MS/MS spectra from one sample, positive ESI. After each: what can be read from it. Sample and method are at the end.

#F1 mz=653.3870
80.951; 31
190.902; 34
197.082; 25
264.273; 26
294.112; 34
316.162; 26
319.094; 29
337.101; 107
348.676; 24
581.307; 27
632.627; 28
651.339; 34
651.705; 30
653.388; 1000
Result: Not annotated. Observed at 9.9 min.

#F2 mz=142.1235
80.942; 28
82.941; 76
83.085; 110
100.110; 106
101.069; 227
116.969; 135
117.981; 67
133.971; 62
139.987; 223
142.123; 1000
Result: Ion formula probably C8H16NO+. Observed at 10.0 min.

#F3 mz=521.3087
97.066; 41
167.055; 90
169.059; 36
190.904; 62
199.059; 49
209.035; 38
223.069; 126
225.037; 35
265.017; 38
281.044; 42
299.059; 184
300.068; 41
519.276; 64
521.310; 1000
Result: Fragments with one fitting formula: 97.066 C6H9O+. Observed at 9.9 min.

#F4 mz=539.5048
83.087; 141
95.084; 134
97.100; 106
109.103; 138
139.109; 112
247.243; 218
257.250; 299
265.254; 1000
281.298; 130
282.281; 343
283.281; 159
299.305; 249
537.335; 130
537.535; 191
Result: The ion is C34H67O4+. A better scan would help confirm this. Much of the strong signal is not assigned to this ion. Observed at 9.8 min.

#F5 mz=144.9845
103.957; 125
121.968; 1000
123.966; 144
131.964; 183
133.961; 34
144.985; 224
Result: Ion formula probably C5H2N2NaS+. The call may need more than this one scan. Much of the strong signal is not assigned to this ion. Observed at 10.0 min.

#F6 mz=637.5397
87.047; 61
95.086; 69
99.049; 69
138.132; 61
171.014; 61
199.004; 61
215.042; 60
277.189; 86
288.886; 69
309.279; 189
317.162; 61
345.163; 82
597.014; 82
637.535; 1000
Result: Fragments with one fitting formula: 95.086 C7H11+. Observed at 9.8 min.

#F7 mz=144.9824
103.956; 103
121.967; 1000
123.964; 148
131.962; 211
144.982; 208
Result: Reads as inorganic or metal-containing ion. A better scan would help confirm this. (p = 0.62). Observed at 10.0 min.

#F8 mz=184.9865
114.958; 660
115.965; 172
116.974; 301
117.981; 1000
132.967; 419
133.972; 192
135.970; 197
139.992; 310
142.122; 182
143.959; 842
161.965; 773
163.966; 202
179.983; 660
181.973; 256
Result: Reads as inorganic or metal-containing ion. A better scan would help confirm this. (p = 0.78). Observed at 9.9 min.

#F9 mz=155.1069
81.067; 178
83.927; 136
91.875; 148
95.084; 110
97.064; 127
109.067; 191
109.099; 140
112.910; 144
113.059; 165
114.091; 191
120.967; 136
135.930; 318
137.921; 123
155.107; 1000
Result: Likely formula C9H14O2 ([M+H]+, ion C9H15O2+). Observed at 9.9 min.

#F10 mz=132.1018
86.097; 1000 "C5H12N+"
87.098; 51
92.946; 47
98.007; 64
106.015; 72
107.011; 67
109.019; 51
115.961; 96
116.973; 63
117.959; 36
121.968; 231
124.961; 42
126.971; 56
132.102; 398 "C6H14NO2+ (precursor)"
Result: [M+H]+ of C6H13NO2; a weak lead is Leucine, CC(C)CC(N)C(=O)O or something close to it. (p = 0.65). Observed at 9.9 min.
Candidates for C6H13NO2 [M+H]+, with the chance of each: Leucine, CC(C)CC(N)C(=O)O (0.65); Isoleucine, CCC(C)C(N)C(=O)O (0.06); not listed (0.29)

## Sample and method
Mass spectrometer: maXis
Run type: blank
Dataset: CMI - UVA Fecal Metabolomics 10.11.2018
Tags: CMI, GNPS, Fecal, Metabolomics
